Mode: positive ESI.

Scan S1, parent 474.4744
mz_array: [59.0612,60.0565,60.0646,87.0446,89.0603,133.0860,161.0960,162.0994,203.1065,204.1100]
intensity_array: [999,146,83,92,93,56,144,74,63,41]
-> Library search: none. No formula scored well. By mass alone: 89.0603 C4H9O2+, 87.0446 C4H7O2+, 59.0612 C2H7N2+. CE 25.

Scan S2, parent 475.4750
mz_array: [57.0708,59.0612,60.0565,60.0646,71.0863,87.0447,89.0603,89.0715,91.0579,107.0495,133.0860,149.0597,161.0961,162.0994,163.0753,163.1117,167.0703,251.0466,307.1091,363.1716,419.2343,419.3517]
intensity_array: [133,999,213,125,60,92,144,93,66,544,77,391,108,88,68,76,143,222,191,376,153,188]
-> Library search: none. No formula scored well. By mass alone: 107.0495 C7H7O+, 89.0715 C3H9N2O+, 89.0603 C4H9O2+, 87.0447 C4H7O2+, 71.0863 C5H11+, 59.0612 C2H7N2+. CE 25.

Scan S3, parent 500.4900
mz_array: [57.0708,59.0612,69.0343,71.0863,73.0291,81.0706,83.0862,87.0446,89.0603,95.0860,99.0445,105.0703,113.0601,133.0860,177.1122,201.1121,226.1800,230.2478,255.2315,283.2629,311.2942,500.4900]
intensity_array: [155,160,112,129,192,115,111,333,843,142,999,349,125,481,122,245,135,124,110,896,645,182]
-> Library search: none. No formula scored well. By mass alone: 113.0601 C6H9O2+, 105.0703 C8H9+, 99.0445 C5H7O2+, 95.0860 C7H11+, 89.0603 C4H9O2+, 87.0446 C4H7O2+, 83.0862 C6H11+, 81.0706 C6H9+, 73.0291 C3H5O2+, 71.0863 C5H11+, 69.0343 C4H5O+, 59.0612 C2H7N2+. CE 25.

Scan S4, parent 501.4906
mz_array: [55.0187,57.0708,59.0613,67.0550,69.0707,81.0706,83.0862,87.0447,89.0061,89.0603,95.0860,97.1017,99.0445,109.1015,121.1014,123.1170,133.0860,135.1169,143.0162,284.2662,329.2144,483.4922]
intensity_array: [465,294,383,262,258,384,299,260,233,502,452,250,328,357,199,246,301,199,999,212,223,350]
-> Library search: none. No formula scored well. By mass alone: 109.1015 C8H13+, 99.0445 C5H7O2+, 97.1017 C7H13+, 95.0860 C7H11+, 89.0603 C4H9O2+, 87.0447 C4H7O2+, 83.0862 C6H11+, 81.0706 C6H9+, 69.0707 C5H9+, 67.0550 C5H7+, 59.0613 C2H7N2+. CE 25.

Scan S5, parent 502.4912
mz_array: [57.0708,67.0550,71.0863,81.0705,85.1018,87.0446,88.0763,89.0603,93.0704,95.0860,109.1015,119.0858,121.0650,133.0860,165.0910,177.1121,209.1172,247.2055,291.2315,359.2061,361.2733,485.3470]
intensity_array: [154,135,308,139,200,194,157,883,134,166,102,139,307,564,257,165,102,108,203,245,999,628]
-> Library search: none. No formula scored well. By mass alone: 109.1015 C8H13+, 95.0860 C7H11+, 93.0704 C7H9+, 89.0603 C4H9O2+, 88.0763 C4H10NO+, 87.0446 C4H7O2+, 85.1018 C6H13+, 81.0705 C6H9+, 71.0863 C5H11+, 67.0550 C5H7+. CE 25.

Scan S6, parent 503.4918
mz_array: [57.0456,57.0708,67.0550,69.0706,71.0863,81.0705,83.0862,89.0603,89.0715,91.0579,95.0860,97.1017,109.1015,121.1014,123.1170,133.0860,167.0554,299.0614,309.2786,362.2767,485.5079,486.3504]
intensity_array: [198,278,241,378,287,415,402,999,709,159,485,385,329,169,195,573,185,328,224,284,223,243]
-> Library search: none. No formula scored well. By mass alone: 109.1015 C8H13+, 97.1017 C7H13+, 95.0860 C7H11+, 89.0715 C3H9N2O+, 89.0603 C4H9O2+, 83.0862 C6H11+, 81.0705 C6H9+, 71.0863 C5H11+, 69.0706 C5H9+, 67.0550 C5H7+, 57.0708 C4H9+, 57.0456 C2H5N2+. CE 25.

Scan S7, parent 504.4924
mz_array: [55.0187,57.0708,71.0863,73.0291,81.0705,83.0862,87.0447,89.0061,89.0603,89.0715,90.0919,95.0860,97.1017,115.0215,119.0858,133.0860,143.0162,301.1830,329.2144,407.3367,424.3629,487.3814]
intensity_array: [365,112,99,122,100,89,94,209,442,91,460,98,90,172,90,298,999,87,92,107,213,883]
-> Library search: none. No formula scored well. By mass alone: 97.1017 C7H13+, 95.0860 C7H11+, 90.0919 C4H12NO+, 89.0715 C3H9N2O+, 89.0603 C4H9O2+, 87.0447 C4H7O2+, 83.0862 C6H11+, 81.0705 C6H9+, 73.0291 C3H5O2+, 71.0863 C5H11+. CE 25.

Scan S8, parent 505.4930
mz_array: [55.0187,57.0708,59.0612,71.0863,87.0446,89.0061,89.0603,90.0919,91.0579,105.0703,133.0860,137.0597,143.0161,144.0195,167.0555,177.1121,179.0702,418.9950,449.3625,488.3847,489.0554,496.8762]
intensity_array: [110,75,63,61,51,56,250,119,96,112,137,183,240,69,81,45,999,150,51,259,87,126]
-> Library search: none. No formula scored well. By mass alone: 105.0703 C8H9+, 90.0919 C4H12NO+, 89.0603 C4H9O2+, 87.0446 C4H7O2+, 71.0863 C5H11+, 59.0612 C2H7N2+, 57.0708 C4H9+. CE 25.

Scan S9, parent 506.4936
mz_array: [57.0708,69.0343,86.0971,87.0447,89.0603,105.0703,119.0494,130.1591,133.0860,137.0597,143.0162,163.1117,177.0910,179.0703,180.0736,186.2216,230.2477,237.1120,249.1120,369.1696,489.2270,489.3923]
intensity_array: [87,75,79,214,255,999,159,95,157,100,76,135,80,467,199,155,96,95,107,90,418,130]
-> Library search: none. No formula scored well. By mass alone: 105.0703 C8H9+, 89.0603 C4H9O2+, 87.0447 C4H7O2+, 86.0971 C5H12N+, 69.0343 C4H5O+. CE 25.

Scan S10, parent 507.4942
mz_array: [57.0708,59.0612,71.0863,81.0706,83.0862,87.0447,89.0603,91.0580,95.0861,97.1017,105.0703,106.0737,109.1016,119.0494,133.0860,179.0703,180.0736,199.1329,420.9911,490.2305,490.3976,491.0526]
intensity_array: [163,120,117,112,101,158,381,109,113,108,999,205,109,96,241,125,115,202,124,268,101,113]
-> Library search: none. No formula scored well. By mass alone: 109.1016 C8H13+, 105.0703 C8H9+, 97.1017 C7H13+, 95.0861 C7H11+, 89.0603 C4H9O2+, 87.0447 C4H7O2+, 83.0862 C6H11+, 81.0706 C6H9+, 71.0863 C5H11+, 59.0612 C2H7N2+. CE 25.

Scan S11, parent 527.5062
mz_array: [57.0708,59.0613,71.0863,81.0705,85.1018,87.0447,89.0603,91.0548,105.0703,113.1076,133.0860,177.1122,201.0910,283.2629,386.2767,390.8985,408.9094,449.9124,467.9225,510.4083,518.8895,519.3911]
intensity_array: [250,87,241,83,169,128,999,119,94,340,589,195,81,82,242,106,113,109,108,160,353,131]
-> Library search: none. No formula scored well. By mass alone: 105.0703 C8H9+, 91.0548 C7H7+, 89.0603 C4H9O2+, 87.0447 C4H7O2+, 85.1018 C6H13+, 81.0705 C6H9+, 71.0863 C5H11+, 59.0613 C2H7N2+. CE 25.

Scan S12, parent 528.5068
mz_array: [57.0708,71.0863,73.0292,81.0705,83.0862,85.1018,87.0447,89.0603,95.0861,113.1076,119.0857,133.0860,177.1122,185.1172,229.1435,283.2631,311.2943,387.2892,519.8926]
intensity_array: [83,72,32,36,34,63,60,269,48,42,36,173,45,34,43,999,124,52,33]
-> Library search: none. No formula scored well. By mass alone: 89.0603 C4H9O2+, 87.0447 C4H7O2+, 85.1018 C6H13+, 71.0863 C5H11+. CE 25.

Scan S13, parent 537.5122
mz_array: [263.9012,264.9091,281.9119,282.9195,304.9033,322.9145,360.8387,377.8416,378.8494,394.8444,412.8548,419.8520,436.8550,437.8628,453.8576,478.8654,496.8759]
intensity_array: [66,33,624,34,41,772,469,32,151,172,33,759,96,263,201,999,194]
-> Reads as inorganic or metal-containing ion. (p = 0.65). CE 25.

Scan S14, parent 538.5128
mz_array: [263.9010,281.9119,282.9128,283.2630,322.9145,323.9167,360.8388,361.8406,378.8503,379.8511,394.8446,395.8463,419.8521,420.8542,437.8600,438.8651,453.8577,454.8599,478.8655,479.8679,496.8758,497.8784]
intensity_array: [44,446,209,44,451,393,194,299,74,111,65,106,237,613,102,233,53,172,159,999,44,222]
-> Reads as inorganic or metal-containing ion. (p = 0.65). CE 25.

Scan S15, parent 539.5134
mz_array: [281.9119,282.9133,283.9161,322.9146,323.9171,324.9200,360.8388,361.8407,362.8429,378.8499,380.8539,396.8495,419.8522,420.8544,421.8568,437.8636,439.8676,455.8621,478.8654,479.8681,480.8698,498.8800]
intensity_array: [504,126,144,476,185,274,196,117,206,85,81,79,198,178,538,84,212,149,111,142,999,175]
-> Reads as inorganic or metal-containing ion. (p = 0.65). CE 25.

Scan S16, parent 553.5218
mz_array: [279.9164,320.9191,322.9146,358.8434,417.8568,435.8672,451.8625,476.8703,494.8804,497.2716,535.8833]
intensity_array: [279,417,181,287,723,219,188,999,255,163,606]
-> Reads as inorganic or metal-containing ion. (p = 0.65). CE 25.

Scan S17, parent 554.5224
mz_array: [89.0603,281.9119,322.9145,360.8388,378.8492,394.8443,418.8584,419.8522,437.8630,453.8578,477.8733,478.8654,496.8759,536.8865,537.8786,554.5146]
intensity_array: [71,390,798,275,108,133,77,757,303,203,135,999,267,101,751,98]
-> Reads as inorganic or metal-containing ion. (p = 0.65). CE 25.

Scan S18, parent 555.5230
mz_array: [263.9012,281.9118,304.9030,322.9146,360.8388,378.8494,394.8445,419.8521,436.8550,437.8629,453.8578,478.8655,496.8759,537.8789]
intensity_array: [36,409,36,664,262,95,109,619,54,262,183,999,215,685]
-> Reads as inorganic or metal-containing ion. (p = 0.65). CE 25.

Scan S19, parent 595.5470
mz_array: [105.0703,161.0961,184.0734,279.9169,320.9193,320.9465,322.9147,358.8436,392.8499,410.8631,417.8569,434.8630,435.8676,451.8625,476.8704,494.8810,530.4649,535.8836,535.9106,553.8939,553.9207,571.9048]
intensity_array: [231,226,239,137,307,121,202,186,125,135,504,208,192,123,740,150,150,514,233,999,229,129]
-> Reads as inorganic or metal-containing ion. (p = 0.65). CE 25.

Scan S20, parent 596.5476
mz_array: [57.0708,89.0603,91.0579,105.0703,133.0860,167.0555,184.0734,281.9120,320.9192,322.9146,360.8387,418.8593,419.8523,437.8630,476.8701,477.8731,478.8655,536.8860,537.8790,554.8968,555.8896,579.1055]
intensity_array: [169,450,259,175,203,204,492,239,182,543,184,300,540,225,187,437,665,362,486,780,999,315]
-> Reads as inorganic or metal-containing ion. (p = 0.65). CE 25.

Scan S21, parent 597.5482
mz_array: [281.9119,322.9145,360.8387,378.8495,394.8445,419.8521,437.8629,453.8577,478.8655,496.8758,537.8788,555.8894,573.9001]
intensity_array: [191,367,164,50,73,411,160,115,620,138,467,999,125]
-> Reads as inorganic or metal-containing ion. (p = 0.65). CE 25.

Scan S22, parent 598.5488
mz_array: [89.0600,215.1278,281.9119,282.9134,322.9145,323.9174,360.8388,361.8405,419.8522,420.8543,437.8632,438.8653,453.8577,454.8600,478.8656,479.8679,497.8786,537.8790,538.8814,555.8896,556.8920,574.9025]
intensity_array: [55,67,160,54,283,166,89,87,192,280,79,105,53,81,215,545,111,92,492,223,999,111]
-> Reads as inorganic or metal-containing ion. (p = 0.65). CE 25.

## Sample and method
Source: Mus musculus
Instrument: Thermo Q Exactive Plus Orbitrap
Preparation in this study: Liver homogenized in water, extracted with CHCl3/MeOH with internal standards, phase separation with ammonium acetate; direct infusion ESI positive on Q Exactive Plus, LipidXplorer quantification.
Dose: 100 mg/kg body weight weekly
Treatment: 500 nm polystyrene microplastic
Material: liver
Time: 12 weeks
Sample metadata: condition: 500 nm
Data set: Investigation of Hepatic Lipid Alterations Following and Nanoplastic-Ingestion
Accession: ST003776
